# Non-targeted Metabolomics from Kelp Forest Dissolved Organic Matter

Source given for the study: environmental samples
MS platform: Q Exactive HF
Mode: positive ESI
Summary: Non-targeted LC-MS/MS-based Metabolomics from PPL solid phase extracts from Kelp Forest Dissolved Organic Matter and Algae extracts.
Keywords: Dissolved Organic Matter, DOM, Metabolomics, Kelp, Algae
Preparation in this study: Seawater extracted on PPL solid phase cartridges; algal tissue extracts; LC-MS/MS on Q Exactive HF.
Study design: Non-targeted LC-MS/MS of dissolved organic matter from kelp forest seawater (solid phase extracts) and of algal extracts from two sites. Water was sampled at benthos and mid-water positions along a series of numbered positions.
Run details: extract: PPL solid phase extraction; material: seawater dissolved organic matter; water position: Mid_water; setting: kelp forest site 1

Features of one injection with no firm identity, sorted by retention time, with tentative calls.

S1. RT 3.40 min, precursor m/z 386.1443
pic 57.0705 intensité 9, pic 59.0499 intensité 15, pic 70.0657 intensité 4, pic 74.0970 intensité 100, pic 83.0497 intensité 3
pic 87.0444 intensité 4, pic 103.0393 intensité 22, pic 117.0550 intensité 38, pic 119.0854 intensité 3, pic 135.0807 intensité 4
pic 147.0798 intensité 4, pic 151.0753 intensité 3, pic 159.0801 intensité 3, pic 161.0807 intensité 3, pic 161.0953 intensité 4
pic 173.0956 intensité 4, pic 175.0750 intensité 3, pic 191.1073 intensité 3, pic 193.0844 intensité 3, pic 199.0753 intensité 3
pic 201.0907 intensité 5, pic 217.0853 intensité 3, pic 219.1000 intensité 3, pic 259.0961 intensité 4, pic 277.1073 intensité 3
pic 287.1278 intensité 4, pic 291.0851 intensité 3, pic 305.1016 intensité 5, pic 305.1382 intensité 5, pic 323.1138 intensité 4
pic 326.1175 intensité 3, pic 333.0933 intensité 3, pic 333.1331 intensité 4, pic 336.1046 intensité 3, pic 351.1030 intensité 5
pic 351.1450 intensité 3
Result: Tentative composition C17H24NO9+. This scan alone may not settle the call. Confidence 0.80.
Peak formulas, by exact mass: 57.0705: C4H9+ | 59.0499: C3H7O+ | 70.0657: C4H8N+ | 74.0970: C4H12N+ | 87.0444: C4H7O2+ | 103.0393: C4H7O3+ | 117.0550: C5H9O3+ | 173.0956: C12H13O+ | 201.0907: C13H13O2+

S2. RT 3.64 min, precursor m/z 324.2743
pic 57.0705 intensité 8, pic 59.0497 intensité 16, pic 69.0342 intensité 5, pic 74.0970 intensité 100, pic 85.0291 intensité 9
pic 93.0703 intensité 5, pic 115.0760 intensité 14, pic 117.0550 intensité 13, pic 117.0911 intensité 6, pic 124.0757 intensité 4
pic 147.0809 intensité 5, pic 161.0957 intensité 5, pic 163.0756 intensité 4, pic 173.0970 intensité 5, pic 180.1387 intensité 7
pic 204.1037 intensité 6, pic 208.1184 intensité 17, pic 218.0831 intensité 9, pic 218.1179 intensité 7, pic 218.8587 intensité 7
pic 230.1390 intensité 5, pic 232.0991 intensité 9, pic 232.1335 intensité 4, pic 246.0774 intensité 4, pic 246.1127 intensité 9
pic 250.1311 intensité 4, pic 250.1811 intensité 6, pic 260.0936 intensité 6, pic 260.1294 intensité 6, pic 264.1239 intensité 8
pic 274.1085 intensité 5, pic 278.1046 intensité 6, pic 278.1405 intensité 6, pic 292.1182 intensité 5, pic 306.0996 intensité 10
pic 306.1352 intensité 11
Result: Tentative composition C16H38NO5+. Confidence 0.57.
Peak formulas, by exact mass: 57.0705: C4H9+ | 59.0497: C3H7O+ | 69.0342: C4H5O+ | 85.0291: C4H5O2+ | 93.0703: C7H9+ | 115.0760: C6H11O2+ | 117.0550: C5H9O3+ | 117.0911: C6H13O2+

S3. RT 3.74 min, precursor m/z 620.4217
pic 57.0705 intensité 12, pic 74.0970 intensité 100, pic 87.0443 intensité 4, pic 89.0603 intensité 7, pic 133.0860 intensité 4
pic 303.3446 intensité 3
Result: By mass alone: 89.0603 C4H9O2+, 74.0970 C4H12N+, 57.0705 C4H9+.

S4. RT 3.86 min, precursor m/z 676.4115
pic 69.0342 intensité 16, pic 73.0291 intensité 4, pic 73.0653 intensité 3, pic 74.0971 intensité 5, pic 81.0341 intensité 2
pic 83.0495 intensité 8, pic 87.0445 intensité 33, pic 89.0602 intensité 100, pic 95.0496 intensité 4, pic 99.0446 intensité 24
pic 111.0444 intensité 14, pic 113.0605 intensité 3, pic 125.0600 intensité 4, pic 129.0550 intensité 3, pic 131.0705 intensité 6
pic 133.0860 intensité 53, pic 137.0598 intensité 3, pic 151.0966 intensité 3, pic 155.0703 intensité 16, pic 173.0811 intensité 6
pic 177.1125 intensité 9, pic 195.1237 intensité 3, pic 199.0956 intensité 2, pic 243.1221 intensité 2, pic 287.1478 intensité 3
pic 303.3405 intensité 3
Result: Tentative composition C30H62NO15+. Confidence 0.59.
Peak formulas, by exact mass: 69.0342: C4H5O+ | 73.0291: C3H5O2+ | 83.0495: C5H7O+ | 87.0445: C4H7O2+ | 89.0602: C4H9O2+ | 99.0446: C5H7O2+ | 111.0444: C6H7O2+ | 125.0600: C7H9O2+ | 131.0705: C6H11O3+ | 133.0860: C6H13O3+ | 155.0703: C8H11O3+ | 173.0811: C8H13O4+ | 177.1125: C8H17O4+
Possible structures for C30H58O15 [M+NH4]+ (probability): CCOCCOCCOCCOCCOCCOC1COC2C(OCCOCCOCCOCCOCCOCCO)COC12 (in silico), p=0.12 | other, p=0.88

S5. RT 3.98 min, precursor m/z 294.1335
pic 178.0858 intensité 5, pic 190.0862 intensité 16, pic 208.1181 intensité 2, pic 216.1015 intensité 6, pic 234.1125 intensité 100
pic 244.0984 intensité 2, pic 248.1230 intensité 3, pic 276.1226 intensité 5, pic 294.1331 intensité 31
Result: Ion C15H20NO5+, likely [M+H]+ of C15H19NO5; structure open. Confidence 0.74.
Peak formulas, by exact mass: 178.0858: C10H12NO2+ | 190.0862: C11H12NO2+ | 216.1015: C13H14NO2+ (loss of C2H6O3) | 234.1125: C13H16NO3+ (loss of C2H4O2) | 294.1331: C15H20NO5+ precursor

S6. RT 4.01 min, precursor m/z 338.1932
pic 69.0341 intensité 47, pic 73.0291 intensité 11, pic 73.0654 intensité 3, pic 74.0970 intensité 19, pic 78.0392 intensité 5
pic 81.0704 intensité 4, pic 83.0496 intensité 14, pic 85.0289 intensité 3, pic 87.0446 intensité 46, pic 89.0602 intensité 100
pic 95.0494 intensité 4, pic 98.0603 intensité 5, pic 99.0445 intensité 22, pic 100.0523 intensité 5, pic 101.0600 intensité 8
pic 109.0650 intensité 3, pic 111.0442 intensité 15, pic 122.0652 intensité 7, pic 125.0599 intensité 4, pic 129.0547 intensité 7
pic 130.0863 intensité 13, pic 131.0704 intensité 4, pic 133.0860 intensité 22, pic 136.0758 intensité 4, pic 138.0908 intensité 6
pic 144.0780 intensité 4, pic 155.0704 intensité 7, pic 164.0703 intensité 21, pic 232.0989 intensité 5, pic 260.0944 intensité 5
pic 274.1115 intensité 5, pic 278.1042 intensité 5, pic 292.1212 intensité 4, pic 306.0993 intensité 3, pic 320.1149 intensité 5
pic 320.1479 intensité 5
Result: By mass alone: 155.0704 C8H11O3+, 133.0860 C6H13O3+, 130.0863 C6H12NO2+, 129.0547 C6H9O3+, 111.0442 C6H7O2+, 101.0600 C5H9O2+, 99.0445 C5H7O2+, 89.0602 C4H9O2+, 87.0446 C4H7O2+, 83.0496 C5H7O+, 74.0970 C4H12N+, 73.0291 C3H5O2+, 69.0341 C4H5O+.

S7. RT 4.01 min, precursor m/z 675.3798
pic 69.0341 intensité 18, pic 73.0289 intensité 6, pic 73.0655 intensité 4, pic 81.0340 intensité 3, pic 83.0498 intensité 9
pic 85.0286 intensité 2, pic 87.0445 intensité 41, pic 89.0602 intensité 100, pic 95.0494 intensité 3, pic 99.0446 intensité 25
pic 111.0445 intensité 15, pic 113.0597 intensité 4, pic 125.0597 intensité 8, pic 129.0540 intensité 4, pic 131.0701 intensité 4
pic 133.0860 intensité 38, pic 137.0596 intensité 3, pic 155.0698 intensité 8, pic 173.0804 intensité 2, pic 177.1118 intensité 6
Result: Tentative composition C30H59O16+. Confidence 0.72.
Peak formulas, by exact mass: 69.0341: C4H5O+ | 73.0289: C3H5O2+ | 83.0498: C5H7O+ | 87.0445: C4H7O2+ | 89.0602: C4H9O2+ | 99.0446: C5H7O2+ | 111.0445: C6H7O2+ | 125.0597: C7H9O2+ | 131.0701: C6H11O3+ | 133.0860: C6H13O3+ | 155.0698: C8H11O3+ | 177.1118: C8H17O4+

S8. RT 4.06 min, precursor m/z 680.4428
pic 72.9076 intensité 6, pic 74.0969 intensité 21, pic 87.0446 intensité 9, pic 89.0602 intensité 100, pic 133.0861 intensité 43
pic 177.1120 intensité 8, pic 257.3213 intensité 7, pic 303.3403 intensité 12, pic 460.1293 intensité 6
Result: Tentative composition C30H66NO15+. Likely class: Organooxygen compounds. Confidence 0.87.
Peak formulas, by exact mass: 87.0446: C4H7O2+ | 89.0602: C4H9O2+ | 133.0861: C6H13O3+ | 177.1120: C8H17O4+

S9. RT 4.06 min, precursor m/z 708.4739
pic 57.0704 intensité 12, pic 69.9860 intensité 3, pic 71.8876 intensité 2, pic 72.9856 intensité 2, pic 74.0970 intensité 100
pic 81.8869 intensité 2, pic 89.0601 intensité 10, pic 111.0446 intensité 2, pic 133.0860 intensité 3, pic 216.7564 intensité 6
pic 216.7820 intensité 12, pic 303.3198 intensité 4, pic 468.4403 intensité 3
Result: By mass alone: 89.0601 C4H9O2+, 74.0970 C4H12N+, 57.0704 C4H9+.

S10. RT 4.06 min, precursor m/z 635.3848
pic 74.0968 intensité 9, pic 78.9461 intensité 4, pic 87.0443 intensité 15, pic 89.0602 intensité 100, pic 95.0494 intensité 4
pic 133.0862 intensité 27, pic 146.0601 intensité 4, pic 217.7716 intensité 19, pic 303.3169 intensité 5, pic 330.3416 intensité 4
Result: Likely HO-PEG14-OH, OCCOCCOCCOCCOCCOCCOCCOCCOCCOCCOCCOCCOCCOCCO (C28H58O15, [M+H]+). Likely class: Organooxygen compounds. Confidence 0.79.
Peak formulas, by exact mass: 87.0443: C4H7O2+ | 89.0602: C4H9O2+ | 95.0494: C6H7O+ | 133.0862: C6H13O3+
Possible structures for C28H58O15 [M+H]+ (probability): HO-PEG14-OH, OCCOCCOCCOCCOCCOCCOCCOCCOCCOCCOCCOCCOCCOCCO, p=0.79 | other, p=0.21

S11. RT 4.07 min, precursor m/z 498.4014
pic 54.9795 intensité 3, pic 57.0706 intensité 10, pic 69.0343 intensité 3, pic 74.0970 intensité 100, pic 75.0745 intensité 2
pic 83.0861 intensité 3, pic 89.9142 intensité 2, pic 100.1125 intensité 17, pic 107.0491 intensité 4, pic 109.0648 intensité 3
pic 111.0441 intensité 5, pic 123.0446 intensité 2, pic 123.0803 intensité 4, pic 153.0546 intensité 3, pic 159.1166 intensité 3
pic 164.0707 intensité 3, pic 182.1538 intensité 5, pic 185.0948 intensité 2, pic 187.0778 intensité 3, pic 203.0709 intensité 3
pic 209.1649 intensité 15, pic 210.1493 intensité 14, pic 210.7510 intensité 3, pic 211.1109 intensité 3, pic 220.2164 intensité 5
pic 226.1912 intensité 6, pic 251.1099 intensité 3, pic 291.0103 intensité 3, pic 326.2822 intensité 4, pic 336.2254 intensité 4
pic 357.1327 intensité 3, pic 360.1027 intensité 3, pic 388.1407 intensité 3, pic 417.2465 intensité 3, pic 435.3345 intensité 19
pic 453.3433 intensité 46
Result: Tentative composition C25H56NO8+. The call may need more than this one scan. Confidence 0.51.
Peak formulas, by exact mass: 57.0706: C4H9+ | 111.0441: C6H7O2+ | 182.1538: C11H20NO+ | 210.1493: C12H20NO2+ | 453.3433: C23H49O8+ (loss of C2H7N)

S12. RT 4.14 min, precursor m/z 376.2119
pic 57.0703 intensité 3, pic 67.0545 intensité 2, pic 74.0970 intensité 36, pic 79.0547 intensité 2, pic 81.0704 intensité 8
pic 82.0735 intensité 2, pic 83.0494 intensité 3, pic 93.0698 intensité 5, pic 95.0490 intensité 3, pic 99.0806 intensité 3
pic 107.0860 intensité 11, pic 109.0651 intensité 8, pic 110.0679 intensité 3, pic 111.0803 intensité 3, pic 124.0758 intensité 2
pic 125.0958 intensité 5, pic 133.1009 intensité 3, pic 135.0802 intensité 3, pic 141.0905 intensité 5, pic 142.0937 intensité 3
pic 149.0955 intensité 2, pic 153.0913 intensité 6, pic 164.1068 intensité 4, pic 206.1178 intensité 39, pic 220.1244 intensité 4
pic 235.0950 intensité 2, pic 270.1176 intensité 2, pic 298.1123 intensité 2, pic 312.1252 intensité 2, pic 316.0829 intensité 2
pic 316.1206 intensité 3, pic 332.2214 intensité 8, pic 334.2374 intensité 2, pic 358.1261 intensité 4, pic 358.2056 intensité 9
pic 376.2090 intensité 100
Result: Formula candidates: C21H30NO5+ (63% of fragment height). Under C21H30NO5+: fragment formulas: 206.1178 C12H16NO2+, 164.1068 C10H14NO+, 153.0913 C9H13O2+, 149.0955 C10H13O+, 141.0905 C8H13O2+, 135.0802 C9H11O+, 133.1009 C10H13+, 125.0958 C8H13O+, 111.0803 C7H11O+, 109.0651 C7H9O+, 107.0860 C8H11+, 99.0806 C6H11O+, 95.0490 C6H7O+, 93.0698 C7H9+, 83.0494 C5H7O+, 81.0704 C6H9+, 79.0547 C6H7+, 67.0545 C5H7+, 57.0703 C4H9+.

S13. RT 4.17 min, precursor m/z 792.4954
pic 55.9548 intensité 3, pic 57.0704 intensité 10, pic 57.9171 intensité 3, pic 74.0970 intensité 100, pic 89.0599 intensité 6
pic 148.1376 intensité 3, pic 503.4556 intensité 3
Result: By mass alone: 89.0599 C4H9O2+, 74.0970 C4H12N+, 57.0704 C4H9+.

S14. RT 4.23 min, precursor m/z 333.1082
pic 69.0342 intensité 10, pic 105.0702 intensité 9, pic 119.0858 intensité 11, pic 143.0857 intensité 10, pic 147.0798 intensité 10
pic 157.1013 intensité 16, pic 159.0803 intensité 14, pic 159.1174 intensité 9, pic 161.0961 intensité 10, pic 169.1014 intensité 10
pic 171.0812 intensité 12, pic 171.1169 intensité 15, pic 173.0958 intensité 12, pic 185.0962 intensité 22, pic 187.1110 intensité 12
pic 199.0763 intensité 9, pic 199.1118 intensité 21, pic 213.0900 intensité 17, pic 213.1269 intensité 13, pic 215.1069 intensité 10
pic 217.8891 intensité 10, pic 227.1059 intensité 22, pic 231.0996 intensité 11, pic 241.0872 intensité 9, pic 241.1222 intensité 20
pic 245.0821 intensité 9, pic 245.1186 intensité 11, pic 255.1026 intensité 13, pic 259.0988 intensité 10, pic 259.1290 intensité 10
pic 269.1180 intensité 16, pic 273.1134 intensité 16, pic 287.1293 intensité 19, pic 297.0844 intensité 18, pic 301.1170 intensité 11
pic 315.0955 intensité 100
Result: By mass alone: 171.1169 C13H15+, 169.1014 C13H13+, 161.0961 C11H13O+, 157.1013 C12H13+, 143.0857 C11H11+, 119.0858 C9H11+, 105.0702 C8H9+, 69.0342 C4H5O+.

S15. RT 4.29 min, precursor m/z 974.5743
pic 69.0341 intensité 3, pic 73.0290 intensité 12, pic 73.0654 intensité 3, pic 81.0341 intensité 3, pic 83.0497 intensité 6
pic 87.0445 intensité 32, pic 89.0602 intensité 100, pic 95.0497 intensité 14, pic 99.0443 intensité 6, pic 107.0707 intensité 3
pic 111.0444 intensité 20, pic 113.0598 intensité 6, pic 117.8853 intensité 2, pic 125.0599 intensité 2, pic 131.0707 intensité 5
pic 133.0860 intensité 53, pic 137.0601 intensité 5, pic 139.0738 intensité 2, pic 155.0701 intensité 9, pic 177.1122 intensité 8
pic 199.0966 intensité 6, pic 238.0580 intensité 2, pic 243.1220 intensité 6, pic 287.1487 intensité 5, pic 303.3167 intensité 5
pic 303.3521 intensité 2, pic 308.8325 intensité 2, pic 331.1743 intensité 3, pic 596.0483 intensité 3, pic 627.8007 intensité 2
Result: By mass alone: 155.0701 C8H11O3+, 137.0601 C8H9O2+, 133.0860 C6H13O3+, 113.0598 C6H9O2+, 111.0444 C6H7O2+, 99.0443 C5H7O2+, 95.0497 C6H7O+, 89.0602 C4H9O2+, 87.0445 C4H7O2+, 83.0497 C5H7O+, 73.0290 C3H5O2+.

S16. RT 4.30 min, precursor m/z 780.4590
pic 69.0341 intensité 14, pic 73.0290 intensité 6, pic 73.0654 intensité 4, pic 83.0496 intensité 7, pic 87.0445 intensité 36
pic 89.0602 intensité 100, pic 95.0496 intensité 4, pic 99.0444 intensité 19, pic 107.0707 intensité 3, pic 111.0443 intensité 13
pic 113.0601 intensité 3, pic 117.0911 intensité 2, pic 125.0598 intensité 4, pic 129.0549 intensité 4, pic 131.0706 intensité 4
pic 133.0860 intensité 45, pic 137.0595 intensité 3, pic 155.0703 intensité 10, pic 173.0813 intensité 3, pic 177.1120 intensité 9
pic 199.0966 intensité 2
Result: By mass alone: 155.0703 C8H11O3+, 133.0860 C6H13O3+, 111.0443 C6H7O2+, 99.0444 C5H7O2+, 89.0602 C4H9O2+, 87.0445 C4H7O2+, 83.0496 C5H7O+, 73.0290 C3H5O2+, 69.0341 C4H5O+.
